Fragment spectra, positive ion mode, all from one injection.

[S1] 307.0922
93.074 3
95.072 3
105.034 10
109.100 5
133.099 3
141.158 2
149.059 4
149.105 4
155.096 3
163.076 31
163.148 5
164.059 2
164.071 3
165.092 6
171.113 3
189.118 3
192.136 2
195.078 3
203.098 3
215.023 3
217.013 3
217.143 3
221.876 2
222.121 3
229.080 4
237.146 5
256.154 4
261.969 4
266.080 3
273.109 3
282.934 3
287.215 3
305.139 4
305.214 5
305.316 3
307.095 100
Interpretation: Best ion formula, uncertain: C17H16NaO4+. A better scan would help confirm this. RT 343 s.

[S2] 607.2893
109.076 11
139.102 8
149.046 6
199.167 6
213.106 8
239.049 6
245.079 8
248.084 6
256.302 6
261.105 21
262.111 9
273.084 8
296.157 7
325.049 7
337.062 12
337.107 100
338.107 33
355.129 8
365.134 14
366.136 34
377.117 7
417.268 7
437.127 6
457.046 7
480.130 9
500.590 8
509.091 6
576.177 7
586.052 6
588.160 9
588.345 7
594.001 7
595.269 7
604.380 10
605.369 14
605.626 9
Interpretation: Best ion formula, uncertain: C33H44NaO9+. A better scan would help confirm this. RT 263 s.

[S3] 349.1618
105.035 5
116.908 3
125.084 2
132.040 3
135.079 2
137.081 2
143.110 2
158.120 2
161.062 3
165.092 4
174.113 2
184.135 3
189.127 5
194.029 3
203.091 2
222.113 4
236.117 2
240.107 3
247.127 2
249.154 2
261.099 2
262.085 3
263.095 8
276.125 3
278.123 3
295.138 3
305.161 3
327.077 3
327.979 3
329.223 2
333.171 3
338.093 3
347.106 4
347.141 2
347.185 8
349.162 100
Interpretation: Fragments with one fitting formula: 174.113 C8H16NO3+, 165.092 C10H13O2+. RT 216 s.

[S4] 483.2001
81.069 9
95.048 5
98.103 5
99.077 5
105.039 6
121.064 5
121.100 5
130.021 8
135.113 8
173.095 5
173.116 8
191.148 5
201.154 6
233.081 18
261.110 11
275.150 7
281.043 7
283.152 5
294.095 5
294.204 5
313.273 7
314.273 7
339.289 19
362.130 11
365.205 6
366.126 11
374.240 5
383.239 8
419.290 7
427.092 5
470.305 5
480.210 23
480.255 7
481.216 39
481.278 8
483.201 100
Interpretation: Fragments with one fitting formula: 121.100 C9H13+, 81.069 C6H9+. RT 351 s.

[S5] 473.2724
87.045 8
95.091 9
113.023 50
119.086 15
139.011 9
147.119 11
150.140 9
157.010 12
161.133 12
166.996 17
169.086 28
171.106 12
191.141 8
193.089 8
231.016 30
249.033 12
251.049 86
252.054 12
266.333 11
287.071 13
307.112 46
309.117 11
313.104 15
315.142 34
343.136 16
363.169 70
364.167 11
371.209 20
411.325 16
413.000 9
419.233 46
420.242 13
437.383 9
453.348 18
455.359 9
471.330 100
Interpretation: Fragments with one fitting formula: 161.133 C12H17+, 119.086 C9H11+, 113.023 C5H5O3+, 87.045 C4H7O2+. RT 430 s.

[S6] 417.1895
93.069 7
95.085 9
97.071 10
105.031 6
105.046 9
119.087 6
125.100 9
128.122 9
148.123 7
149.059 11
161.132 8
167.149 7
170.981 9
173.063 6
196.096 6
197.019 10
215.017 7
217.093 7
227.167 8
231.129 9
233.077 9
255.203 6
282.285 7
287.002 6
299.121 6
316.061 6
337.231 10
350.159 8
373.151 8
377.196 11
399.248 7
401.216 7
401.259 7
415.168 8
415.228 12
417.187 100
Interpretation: Best ion formula, uncertain: C21H30NaO7+. A better scan would help confirm this. RT 258 s.

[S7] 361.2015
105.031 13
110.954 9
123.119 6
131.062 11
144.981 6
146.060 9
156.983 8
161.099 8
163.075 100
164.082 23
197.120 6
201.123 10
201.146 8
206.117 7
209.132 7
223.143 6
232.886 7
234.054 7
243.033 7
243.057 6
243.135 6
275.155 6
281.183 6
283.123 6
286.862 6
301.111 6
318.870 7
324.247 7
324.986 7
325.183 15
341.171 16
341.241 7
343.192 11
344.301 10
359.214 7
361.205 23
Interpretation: Best ion formula, uncertain: C21H29O5+. RT 264 s.
Assigned peaks: 361.205: C21H29O5+ precursor; 209.132: C16H17+; 164.082: C10H12O2+•; 163.075: C10H11O2+

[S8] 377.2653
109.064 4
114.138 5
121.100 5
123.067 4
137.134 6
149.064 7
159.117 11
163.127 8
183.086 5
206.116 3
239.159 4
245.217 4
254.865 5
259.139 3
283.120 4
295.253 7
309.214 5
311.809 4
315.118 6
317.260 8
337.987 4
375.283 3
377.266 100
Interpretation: Best ion formula, uncertain: C21H38NaO4+. A better scan would help confirm this. RT 442 s.

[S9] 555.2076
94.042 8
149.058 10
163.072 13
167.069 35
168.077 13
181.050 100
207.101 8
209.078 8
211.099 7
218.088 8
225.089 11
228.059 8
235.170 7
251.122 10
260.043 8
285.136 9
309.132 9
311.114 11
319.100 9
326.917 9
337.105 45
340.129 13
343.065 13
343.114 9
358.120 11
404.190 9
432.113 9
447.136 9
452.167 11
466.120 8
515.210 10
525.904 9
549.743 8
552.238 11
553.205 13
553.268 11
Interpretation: Likely formula C26H34O13 ([M+H]+, ion C26H35O13+). A better scan would help confirm this. RT 172 s.
Structure candidates for C26H34O13 [M+H]+, most likely first: COc1cc(C(=O)OCC2OC(Oc3c(OC)cc(CCCO)cc3OC)C(O)C(O)C2O)cc(OC)c1O (in silico), p=10%; something else, p=90%
Assigned peaks: 452.167: C22H28O10+•; 358.120: C23H18O4+•; 343.065: C14H15O10+; 340.129: C20H20O5+•; 319.100: C13H19O9+; 309.132: C16H21O6+; 235.170: C15H23O2+; 207.101: C12H15O3+; 181.050: C9H9O4+; 167.069: C9H11O3+

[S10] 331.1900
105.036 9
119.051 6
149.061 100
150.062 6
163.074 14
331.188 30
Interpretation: Best ion formula, uncertain: C20H27O4+. A better scan would help confirm this. RT 338 s.

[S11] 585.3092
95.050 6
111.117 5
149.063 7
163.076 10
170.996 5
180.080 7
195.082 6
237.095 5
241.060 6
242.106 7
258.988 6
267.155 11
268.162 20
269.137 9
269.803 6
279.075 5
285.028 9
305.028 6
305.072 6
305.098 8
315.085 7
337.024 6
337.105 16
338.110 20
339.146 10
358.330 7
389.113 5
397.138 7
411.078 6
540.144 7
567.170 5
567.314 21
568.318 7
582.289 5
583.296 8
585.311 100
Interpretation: Fragments with one fitting formula: 111.117 C8H15+, 95.050 C6H7O+. RT 158 s.

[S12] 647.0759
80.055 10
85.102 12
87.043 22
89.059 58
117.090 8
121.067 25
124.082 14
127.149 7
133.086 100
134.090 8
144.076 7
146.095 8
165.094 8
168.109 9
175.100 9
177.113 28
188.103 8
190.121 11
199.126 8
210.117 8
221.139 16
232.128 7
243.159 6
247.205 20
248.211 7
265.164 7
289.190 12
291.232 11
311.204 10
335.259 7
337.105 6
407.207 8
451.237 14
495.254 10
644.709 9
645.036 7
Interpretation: Fragments with one fitting formula: 146.095 C10H12N+, 144.076 C5H10N3O2+, 127.149 C9H19+, 89.059 C4H9O2+, 87.043 C4H7O2+. Often a marker: 89.059 (polyethylene glycol unit); isomers are possible. RT 363 s.

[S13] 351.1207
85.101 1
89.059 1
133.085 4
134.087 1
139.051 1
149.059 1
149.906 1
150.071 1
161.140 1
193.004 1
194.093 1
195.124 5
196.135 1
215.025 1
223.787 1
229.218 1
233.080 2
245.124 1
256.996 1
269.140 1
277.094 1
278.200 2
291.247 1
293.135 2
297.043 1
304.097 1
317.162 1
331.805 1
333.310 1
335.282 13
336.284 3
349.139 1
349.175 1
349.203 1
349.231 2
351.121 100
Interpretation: Composition C19H20NaO5+; not identified further. This ion alone may not settle the call. RT 333 s.

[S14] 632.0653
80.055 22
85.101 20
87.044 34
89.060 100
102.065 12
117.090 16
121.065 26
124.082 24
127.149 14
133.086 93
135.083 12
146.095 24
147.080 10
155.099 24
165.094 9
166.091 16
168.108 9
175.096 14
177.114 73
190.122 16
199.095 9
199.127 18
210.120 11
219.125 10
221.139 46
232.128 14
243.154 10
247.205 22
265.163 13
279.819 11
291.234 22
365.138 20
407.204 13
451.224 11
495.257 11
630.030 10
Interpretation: Fragments with one fitting formula: 89.060 C4H9O2+, 87.044 C4H7O2+, 85.101 C6H13+. Often a marker: 89.060 (polyethylene glycol unit); isomers are possible. RT 363 s.

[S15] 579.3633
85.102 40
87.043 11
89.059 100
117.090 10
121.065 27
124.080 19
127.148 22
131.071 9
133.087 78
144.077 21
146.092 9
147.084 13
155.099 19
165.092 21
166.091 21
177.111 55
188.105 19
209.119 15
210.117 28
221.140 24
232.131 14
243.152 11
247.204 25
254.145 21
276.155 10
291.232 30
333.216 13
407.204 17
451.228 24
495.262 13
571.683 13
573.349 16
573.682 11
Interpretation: Fragments with one fitting formula: 133.087 C6H13O3+, 127.148 C9H19+, 121.065 C8H9O+, 89.059 C4H9O2+, 87.043 C4H7O2+, 85.102 C6H13+. Often a marker: 133.087 (polyethylene glycol unit), 89.059 (polyethylene glycol unit); isomers are possible. RT 365 s.

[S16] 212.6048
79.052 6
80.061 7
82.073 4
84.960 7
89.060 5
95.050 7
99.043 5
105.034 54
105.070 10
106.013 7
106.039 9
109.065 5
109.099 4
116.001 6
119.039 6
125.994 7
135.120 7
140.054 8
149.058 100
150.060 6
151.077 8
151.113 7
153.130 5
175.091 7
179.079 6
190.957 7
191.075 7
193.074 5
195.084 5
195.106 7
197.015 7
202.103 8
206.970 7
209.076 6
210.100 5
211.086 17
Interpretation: No confident match or formula. RT 250 s.

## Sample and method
Sample origin: Homo sapiens
MS platform: maXis
Material: feces
Dataset: Danone fermentation study
